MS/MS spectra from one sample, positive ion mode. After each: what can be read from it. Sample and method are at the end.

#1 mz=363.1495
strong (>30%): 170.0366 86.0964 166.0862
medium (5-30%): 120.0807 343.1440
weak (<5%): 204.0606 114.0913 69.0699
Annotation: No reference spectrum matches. Tentative formulas, best first: C15H28N2O4PS+ (score 0.19, explains 90%). Fragments with one fitting formula: 120.0807 C8H10N+, 86.0964 C5H12N+. Elutes at 9.8 min.

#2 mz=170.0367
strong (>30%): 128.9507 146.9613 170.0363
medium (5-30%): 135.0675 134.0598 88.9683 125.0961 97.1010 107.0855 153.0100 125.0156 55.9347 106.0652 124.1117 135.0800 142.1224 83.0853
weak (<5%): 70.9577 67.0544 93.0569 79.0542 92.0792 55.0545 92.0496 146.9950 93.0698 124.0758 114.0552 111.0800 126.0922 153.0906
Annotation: Reads as inorganic or metal-containing ion. Elutes at 9.7 min.

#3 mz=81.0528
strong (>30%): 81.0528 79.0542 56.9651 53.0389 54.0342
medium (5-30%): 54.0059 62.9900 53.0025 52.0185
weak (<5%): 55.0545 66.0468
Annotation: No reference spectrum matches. No formula scored well. Elutes at 9.7 min.

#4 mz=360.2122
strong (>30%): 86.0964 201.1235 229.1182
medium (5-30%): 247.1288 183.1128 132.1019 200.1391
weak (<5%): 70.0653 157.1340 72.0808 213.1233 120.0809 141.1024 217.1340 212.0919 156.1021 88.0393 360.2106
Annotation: Tentatively Leu-Asp-Ile, CCC(C)C(NC(=O)C(CC(=O)O)NC(=O)C(N)CC(C)C)C(=O)O or a related isomer (C16H29N3O6, [M+H]+). Elutes at 9.7 min.
Peak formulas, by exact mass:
  360.2106 C16H30N3O6+ precursor
  247.1288 C10H19N2O5+
  229.1182 C10H17N2O4+
  201.1235 C9H17N2O3+
  200.1391 C9H18N3O2+
  183.1128 C9H15N2O2+
  157.1340 C8H17N2O+
  132.1019 C6H14NO2+
  86.0964 C5H12N+
  70.0653 C4H8N+
Ranked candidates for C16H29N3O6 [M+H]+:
  Ile-Asp-Ile, CCC(C)C(N)C(=O)NC(CC(=O)O)C(=O)NC(C(=O)O)C(C)CC, p=13%
  Leu-Asp-Ile, CCC(C)C(NC(=O)C(CC(=O)O)NC(=O)C(N)CC(C)C)C(=O)O, p=8%
  Ile-Asp-Leu, CCC(C)C(N)C(=O)NC(CC(=O)O)C(=O)NC(CC(C)C)C(=O)O, p=6%
  Leu-Asp-Leu, CC(C)CC(N)C(=O)NC(CC(=O)O)C(=O)NC(CC(C)C)C(=O)O, p=6%
  none of these, p=67%

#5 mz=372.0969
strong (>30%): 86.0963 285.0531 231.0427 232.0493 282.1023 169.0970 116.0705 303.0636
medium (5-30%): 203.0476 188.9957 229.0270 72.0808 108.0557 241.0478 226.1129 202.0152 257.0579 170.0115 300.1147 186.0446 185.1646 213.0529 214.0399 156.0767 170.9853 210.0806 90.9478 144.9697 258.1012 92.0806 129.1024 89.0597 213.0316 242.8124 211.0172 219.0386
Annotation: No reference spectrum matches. Tentative formulas, best first: C13H18N5O6S+ (score 0.61, explains 97%). If right, neutral C13H17N5O6S, [M+H]+. Assuming C13H18N5O6S+: fragments: 303.0636 C11H15N2O6S+, 285.0531 C11H13N2O5S+, 282.1023 C11H16N5O2S+, 258.1012 C9H16N5O2S+, 232.0493 C6H10N5O3S+, 231.0427 C8H11N2O4S+, 229.0270 C8H9N2O4S+, 226.1129 C9H16N5S+, 214.0399 C6H8N5O2S+, 211.0172 C8H7N2O3S+, 210.0806 C8H12N5S+, 188.9957 C5H5N2O4S+, 186.0446 C5H8N5OS+, 170.9853 C5H3N2O3S+, 170.0115 C3H8NO5S+, 169.0970 C8H13N2O2+, 156.0767 C6H10N3O2+, 144.9697 C3HN2O3S+, 129.1024 C6H13N2O+, 116.0705 C5H10NO2+, 108.0557 C5H6N3+, 89.0597 C4H9O2+, 86.0963 C5H12N+, 72.0808 C4H10N+. Elutes at 9.7 min.

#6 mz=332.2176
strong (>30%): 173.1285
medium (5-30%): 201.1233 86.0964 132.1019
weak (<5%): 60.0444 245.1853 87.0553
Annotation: Tentatively Ser-Ile-Leu, CCC(C)C(NC(=O)C(N)CO)C(=O)NC(CC(C)C)C(=O)O or a related isomer (C15H29N3O5, [M+H]+). Elutes at 9.7 min.
Peak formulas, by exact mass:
  201.1233 C9H17N2O3+
  173.1285 C8H17N2O2+
  132.1019 C6H14NO2+
  86.0964 C5H12N+
Ranked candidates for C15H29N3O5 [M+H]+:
  Ser-Ile-Ile, CCC(C)C(NC(=O)C(NC(=O)C(N)CO)C(C)CC)C(=O)O, p=16%
  Ser-Ile-Leu, CCC(C)C(NC(=O)C(N)CO)C(=O)NC(CC(C)C)C(=O)O, p=10%
  Ser-Leu-Leu, CC(C)CC(NC(=O)C(CC(C)C)NC(=O)C(N)CO)C(=O)O, p=4%
  Ser-Leu-Ile, CCC(C)C(NC(=O)C(CC(C)C)NC(=O)C(N)CO)C(=O)O, p=4%
  none of these, p=66%

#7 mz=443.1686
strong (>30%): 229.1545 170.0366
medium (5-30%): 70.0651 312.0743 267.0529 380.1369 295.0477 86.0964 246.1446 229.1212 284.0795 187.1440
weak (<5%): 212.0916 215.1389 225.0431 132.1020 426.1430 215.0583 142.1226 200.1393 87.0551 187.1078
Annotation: C19H28ClN4O6+; most likely C19H27ClN4O6 as [M+H]+. No structure assigned. Elutes at 9.6 min.
Peak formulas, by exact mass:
  380.1369 C18H23ClN3O4+
  312.0743 C13H15ClN3O4+
  295.0477 C13H12ClN2O4+
  284.0795 C12H15ClN3O3+
  267.0529 C12H12ClN2O3+
  246.1446 C10H20N3O4+
  229.1545 C11H21N2O3+
  229.1212 C10H18ClN4+
  215.1389 C10H19N2O3+
  212.0916 C10H14NO4+
  187.1440 C9H19N2O2+
  170.0366 C8H9ClNO+
  86.0964 C5H12N+
  70.0651 C4H8N+

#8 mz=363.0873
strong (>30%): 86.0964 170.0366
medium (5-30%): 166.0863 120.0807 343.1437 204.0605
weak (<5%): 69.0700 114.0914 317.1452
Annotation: Composition C15H21Cl2N2O4+; not identified further. Class: Carboxylic acids and derivatives. A better scan would help confirm this. Elutes at 9.7 min.
Peak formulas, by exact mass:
  170.0366 C8H9ClNO+
  166.0863 C9H12NO2+
  120.0807 C8H10N+
  86.0964 C5H12N+
  69.0700 C5H9+
Ranked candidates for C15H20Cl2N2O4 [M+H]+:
  CC(C)CC(NC(=O)C(N)Cc1cc(Cl)c(O)c(Cl)c1)C(=O)O (in silico), p=13%
  none of these, p=87%

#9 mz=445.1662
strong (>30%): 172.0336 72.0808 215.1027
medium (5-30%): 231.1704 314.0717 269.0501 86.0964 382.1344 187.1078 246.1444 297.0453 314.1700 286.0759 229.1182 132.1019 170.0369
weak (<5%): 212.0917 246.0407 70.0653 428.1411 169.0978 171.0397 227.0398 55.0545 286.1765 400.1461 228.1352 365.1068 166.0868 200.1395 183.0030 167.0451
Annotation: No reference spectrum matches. Tentative formulas, best first: C19H30ClN4O4S+ (score 0.10, explains 100%). Fragments with one fitting formula: 132.1019 C6H14NO2+, 86.0964 C5H12N+, 72.0808 C4H10N+. Elutes at 9.6 min.

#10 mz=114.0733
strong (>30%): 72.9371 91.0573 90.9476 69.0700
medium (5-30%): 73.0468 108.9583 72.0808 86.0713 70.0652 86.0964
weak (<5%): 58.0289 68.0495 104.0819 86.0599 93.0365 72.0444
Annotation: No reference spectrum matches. No formula scored well. Elutes at 9.6 min.

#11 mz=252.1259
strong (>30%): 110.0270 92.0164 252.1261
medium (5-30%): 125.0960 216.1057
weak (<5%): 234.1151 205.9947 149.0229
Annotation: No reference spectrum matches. Tentative formulas, best first: C10H22NO4S+ (score 0.88, explains 79%). If right, neutral C10H21NO4S, [M+H]+. Assuming C10H22NO4S+: fragment formulas: 216.1057 C10H18NO2S+, 125.0960 C8H13O+, 110.0270 C2H8NO2S+, 92.0164 C2H6NOS+. Elutes at 9.8 min.

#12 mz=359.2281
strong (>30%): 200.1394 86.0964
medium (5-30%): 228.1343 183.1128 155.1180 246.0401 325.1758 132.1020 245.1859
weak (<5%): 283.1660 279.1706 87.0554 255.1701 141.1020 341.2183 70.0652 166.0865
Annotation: Tentatively Asn-Leu-Ile, CCC(C)C(NC(=O)C(CC(C)C)NC(=O)C(N)CC(N)=O)C(=O)O or a related isomer (C16H30N4O5, [M+H]+). Class: Polypeptides. Elutes at 9.7 min.
Peak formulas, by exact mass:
  283.1660 C14H23N2O4+
  245.1859 C12H25N2O3+
  228.1343 C10H18N3O3+
  200.1394 C9H18N3O2+
  183.1128 C9H15N2O2+
  155.1180 C8H15N2O+
  132.1020 C6H14NO2+
  86.0964 C5H12N+

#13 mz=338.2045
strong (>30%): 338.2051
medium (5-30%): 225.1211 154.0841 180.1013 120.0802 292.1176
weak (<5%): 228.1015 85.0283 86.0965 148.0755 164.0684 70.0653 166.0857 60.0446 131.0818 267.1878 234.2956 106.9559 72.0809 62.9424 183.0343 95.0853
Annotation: C15H29N3NaO4+; most likely C15H29N3O4 as [M+Na]+. No structure assigned. This ion alone may not settle the call. Elutes at 9.6 min.
Peak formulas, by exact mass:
  338.2051 C15H29N3NaO4+ precursor
  225.1211 C9H18N2NaO3+
  180.1013 C10H14NO2+
  166.0857 C9H12NO2+
  164.0684 C7H11NNaO2+
  154.0841 C6H13NNaO2+
  148.0755 C9H10NO+
  131.0818 C5H11N2O2+
  120.0802 C8H10N+
  95.0853 C7H11+
  86.0965 C5H12N+
  85.0283 C4H5O2+
  72.0809 C4H10N+
  70.0653 C4H8N+
  60.0446 C2H6NO+

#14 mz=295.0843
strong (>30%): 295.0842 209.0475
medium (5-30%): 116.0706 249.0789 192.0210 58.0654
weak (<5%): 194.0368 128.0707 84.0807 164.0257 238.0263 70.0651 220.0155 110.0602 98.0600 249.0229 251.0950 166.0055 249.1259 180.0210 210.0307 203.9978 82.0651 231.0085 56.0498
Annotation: C14H16ClN2O3+; most likely C14H15ClN2O3 as [M+H]+. No structure assigned. Class: Carboxylic acids and derivatives. Elutes at 9.7 min.
Peak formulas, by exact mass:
  295.0842 C14H16ClN2O3+ precursor
  251.0950 C13H16ClN2O+
  249.0789 C13H14ClN2O+
  238.0263 C11H9ClNO3+
  220.0155 C11H7ClNO2+
  209.0475 C10H10ClN2O+
  194.0368 C10H9ClNO+
  192.0210 C10H7ClNO+
  166.0055 C8H5ClNO+
  164.0257 C9H7ClN+
  128.0707 C6H10NO2+
  116.0706 C5H10NO2+
  110.0602 C6H8NO+
  98.0600 C5H8NO+
  84.0807 C5H10N+
  70.0651 C4H8N+
  58.0654 C3H8N+

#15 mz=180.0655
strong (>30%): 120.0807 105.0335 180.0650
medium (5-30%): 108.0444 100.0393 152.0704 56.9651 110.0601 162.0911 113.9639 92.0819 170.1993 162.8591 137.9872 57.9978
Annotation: C9H10NO3+; most likely C9H9NO3 as [M+H]+. No structure assigned. Elutes at 9.6 min.
Peak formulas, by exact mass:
  180.0650 C9H10NO3+ precursor
  152.0704 C8H10NO2+
  110.0601 C6H8NO+
  108.0444 C6H6NO+
  105.0335 C7H5O+
  100.0393 C4H6NO2+
Ranked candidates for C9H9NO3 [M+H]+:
  Hippuric acid, O=C(O)CNC(=O)c1ccccc1, p=19%
  none of these, p=81%

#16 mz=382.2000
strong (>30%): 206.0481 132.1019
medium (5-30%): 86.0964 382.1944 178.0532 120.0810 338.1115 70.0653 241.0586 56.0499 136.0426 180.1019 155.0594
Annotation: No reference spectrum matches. No formula scored well. Fragments with one fitting formula: 132.1019 C6H14NO2+, 120.0810 C8H10N+, 86.0964 C5H12N+, 70.0653 C4H8N+, 56.0499 C3H6N+. Elutes at 9.7 min.

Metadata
Organism or sample type: Homo sapiens
Sample: material: vaginal fluid; method: LC-MS/MS positive, data-dependent MS2 setting IE1
Project: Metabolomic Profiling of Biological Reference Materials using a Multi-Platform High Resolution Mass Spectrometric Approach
